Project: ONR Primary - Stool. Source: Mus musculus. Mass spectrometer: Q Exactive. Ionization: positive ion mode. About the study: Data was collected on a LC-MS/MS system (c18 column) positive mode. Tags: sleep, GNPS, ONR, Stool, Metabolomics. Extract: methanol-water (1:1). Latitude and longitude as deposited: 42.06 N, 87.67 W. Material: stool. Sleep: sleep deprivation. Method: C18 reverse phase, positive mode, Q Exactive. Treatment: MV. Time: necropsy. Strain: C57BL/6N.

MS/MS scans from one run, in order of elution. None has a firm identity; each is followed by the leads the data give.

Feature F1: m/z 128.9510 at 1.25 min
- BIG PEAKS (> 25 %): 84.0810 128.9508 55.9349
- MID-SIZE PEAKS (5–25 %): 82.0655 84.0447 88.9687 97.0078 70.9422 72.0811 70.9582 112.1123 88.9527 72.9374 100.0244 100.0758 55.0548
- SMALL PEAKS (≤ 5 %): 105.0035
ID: Reads as inorganic or metal-containing ion. (p = 0.80)

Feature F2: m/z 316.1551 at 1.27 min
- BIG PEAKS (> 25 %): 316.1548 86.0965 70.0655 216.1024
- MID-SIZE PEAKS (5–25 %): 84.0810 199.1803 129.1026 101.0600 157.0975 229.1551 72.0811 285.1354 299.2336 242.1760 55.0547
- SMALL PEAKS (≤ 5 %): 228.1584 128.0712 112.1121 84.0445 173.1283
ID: Best ion formula, uncertain: C18H22NO4+. A better scan would help confirm this. (p = 0.73).
Peak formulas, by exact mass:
316.1548: C18H22NO4+ (precursor)
285.1354: C17H19NO3+•
216.1024: C13H14NO2+
128.0712: C6H10NO2+
112.1121: C7H14N+
101.0600: C5H9O2+
86.0965: C5H12N+
84.0810: C5H10N+
84.0445: C4H6NO+
72.0811: C4H10N+
70.0655: C4H8N+
55.0547: C4H7+

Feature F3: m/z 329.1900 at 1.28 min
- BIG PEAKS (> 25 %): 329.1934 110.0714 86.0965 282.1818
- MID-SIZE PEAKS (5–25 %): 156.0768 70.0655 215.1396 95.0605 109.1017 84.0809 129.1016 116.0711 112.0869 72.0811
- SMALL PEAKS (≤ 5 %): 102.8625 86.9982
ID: Best ion formula, uncertain: C15H26N3O5+. The selected precursor is its M+1 isotope peak. (p = 0.56)

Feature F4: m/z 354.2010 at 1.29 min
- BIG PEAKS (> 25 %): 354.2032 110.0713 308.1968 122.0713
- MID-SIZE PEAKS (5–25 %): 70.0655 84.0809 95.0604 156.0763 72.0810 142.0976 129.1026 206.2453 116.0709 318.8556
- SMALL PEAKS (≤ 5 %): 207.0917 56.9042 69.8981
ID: Likely formula C17H27N3O5 ([M+H]+, ion C17H28N3O5+). (p = 0.87).
Peak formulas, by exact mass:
354.2032: C17H28N3O5+ (precursor)
308.1968: C16H26N3O3+ (CH2O2 lost)
207.0917: C14H11N2+
156.0763: C6H10N3O2+
142.0976: C6H12N3O+
129.1026: C6H13N2O+
122.0713: C6H8N3+
116.0709: C5H10NO2+
110.0713: C5H8N3+
95.0604: C5H7N2+
84.0809: C5H10N+
72.0810: C4H10N+
70.0655: C4H8N+
Candidates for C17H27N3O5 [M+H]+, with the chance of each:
O=C(O)CCCCCCCCCC(=O)NC(Cc1cnc[nH]1)C(=O)O (in silico), p=18%
CCCCCC1OC(O)CC1n1cnc(CC(NC(C)=O)C(=O)O)c1, p=3%
other, p=79%

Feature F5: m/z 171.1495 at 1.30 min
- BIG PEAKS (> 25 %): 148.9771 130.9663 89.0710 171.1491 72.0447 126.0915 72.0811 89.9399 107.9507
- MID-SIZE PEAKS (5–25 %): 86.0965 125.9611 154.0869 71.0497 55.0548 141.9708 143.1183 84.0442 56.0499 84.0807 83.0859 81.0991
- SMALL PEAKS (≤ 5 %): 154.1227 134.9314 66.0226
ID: Best ion formula, uncertain: C9H19N2O+.

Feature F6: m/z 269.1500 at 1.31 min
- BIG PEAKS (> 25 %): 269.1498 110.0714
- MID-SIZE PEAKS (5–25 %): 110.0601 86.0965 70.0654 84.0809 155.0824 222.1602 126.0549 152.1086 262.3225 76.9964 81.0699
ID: Fragments with one fitting formula: 126.0549 C6H8NO2+, 110.0714 C5H8N3+, 110.0601 C6H8NO+, 86.0965 C5H12N+, 84.0809 C5H10N+, 81.0699 C6H9+, 70.0654 C4H8N+.

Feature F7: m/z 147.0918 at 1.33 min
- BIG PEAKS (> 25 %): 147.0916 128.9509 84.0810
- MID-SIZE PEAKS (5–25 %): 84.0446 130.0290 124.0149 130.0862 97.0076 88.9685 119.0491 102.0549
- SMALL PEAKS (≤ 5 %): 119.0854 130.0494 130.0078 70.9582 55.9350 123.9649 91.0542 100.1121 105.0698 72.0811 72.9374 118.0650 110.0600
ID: Best ion formula, uncertain: C9H11N2+. The call may need more than this one scan.

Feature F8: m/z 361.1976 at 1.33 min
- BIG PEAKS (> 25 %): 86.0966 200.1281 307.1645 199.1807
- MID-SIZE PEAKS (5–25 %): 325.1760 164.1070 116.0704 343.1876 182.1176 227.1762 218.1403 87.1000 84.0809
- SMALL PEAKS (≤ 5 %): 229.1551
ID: Likely formula C16H28N2O7 ([M+H]+, ion C16H29N2O7+). Class: Carboxylic acids and derivatives. (p = 0.90).
Peak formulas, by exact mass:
343.1876: C16H27N2O6+ (H2O lost)
325.1760: C16H25N2O5+ (2 H2O lost)
307.1645: C16H23N2O4+ (3 H2O lost)
229.1551: C11H21N2O3+
227.1762: C12H23N2O2+
200.1281: C10H18NO3+
199.1807: C11H23N2O+
182.1176: C10H16NO2+
164.1070: C10H14NO+
116.0704: C5H10NO2+
86.0966: C5H12N+
84.0809: C5H10N+

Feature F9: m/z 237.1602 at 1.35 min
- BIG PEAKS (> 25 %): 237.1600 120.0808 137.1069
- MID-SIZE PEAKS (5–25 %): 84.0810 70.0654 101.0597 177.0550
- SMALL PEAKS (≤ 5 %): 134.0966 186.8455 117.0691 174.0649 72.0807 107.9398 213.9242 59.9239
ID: Best ion formula, uncertain: C13H21N2O2+. (p = 0.55).
Peak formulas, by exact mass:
237.1600: C13H21N2O2+ (precursor)
137.1069: C8H13N2+
134.0966: C9H12N+
120.0808: C8H10N+
117.0691: C9H9+
101.0597: C5H9O2+
84.0810: C5H10N+
72.0807: C4H10N+
70.0654: C4H8N+

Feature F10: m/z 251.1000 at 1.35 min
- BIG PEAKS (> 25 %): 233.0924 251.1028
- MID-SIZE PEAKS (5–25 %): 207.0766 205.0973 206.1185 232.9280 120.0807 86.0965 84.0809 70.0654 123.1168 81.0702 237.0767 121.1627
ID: Best ion formula, uncertain: C12H15N2O4+. (p = 0.79).
Peak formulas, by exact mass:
251.1028: C12H15N2O4+ (precursor)
233.0924: C12H13N2O3+ (H2O lost)
207.0766: C10H11N2O3+ (C2H4O lost)
205.0973: C11H13N2O2+ (CH2O2 lost)
123.1168: C9H15+
120.0807: C8H10N+
84.0809: C5H10N+
81.0702: C6H9+
70.0654: C4H8N+

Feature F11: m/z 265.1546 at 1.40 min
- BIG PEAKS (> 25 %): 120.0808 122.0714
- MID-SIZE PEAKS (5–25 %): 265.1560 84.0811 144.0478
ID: [M+H]+ of C14H20N2O3; probably Phenylalanylvaline, CC(C)C(NC(=O)C(N)Cc1ccccc1)C(=O)O or a near isomer. Class: Carboxylic acids and derivatives. (p = 0.87).
Peak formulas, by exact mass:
265.1560: C14H21N2O3+ (precursor)
120.0808: C8H10N+
84.0811: C5H10N+
Candidates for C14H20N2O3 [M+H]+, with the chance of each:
Phenylalanylvaline, CC(C)C(NC(=O)C(N)Cc1ccccc1)C(=O)O, p=87%
other, p=13%

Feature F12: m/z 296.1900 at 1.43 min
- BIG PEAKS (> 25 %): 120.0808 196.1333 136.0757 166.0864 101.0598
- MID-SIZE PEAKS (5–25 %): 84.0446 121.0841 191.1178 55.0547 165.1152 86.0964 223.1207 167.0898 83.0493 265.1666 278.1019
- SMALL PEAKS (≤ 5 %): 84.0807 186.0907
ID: Fragments with one fitting formula: 120.0808 C8H10N+, 86.0964 C5H12N+, 84.0446 C4H6NO+, 83.0493 C5H7O+, 55.0547 C4H7+.

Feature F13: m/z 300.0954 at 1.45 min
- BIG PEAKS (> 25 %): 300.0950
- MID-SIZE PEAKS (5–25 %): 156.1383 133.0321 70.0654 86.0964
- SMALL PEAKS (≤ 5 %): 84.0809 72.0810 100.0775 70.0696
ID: Fragments with one fitting formula: 86.0964 C5H12N+, 84.0809 C5H10N+, 72.0810 C4H10N+, 70.0654 C4H8N+.

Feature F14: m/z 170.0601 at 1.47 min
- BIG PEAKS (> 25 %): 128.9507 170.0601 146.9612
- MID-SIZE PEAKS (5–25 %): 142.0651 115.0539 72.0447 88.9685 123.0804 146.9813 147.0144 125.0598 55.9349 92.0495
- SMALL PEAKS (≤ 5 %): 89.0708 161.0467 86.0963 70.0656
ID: The ion is C11H8NO+. Much of the strong signal is not assigned to this ion.

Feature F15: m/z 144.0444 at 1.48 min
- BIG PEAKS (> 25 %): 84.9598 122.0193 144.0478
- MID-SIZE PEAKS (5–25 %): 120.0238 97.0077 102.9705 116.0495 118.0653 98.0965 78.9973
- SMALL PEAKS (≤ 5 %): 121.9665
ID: Best ion formula, uncertain: C9H6NO+. A better scan would help confirm this. Much of the strong signal is not assigned to this ion.

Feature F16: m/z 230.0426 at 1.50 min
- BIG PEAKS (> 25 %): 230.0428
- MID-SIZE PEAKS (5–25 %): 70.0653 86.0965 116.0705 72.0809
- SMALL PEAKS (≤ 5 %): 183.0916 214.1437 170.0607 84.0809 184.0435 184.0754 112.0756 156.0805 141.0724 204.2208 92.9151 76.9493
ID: Best ion formula, uncertain: C10H9NNaO4+. Another ion of the same compound would help confirm this.

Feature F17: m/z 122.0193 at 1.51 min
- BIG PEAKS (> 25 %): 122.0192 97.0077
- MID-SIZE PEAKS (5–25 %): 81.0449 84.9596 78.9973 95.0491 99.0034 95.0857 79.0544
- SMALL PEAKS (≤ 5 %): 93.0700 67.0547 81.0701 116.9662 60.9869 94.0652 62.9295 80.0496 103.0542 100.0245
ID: Not annotated.

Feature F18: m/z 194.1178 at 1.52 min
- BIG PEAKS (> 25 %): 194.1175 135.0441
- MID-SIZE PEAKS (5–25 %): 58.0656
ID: Likely formula C11H16NO2 ([M]+, ion C11H16NO2+). (p = 0.88).
Peak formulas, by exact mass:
194.1175: C11H16NO2+ (precursor)
135.0441: C8H7O2+ (C3H9N lost)
58.0656: C3H8N+
Candidates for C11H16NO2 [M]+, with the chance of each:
(4-carboxyphenyl)methyl-trimethylazanium, C[N+](C)(C)Cc1ccc(C(=O)O)cc1, p=50%
(3-carboxyphenyl)methyl-trimethylazanium, C[N+](C)(C)Cc1cccc(C(=O)O)c1, p=6%
other, p=44%

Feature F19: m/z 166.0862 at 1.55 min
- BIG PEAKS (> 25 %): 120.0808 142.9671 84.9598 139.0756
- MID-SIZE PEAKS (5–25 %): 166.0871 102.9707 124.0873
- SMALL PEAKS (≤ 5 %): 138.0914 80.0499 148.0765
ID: [M+H]+ of C9H11NO2; a weak lead is Phenylalanine, NC(Cc1ccccc1)C(=O)O or something close to it. Much of the strong signal is not assigned to this ion.
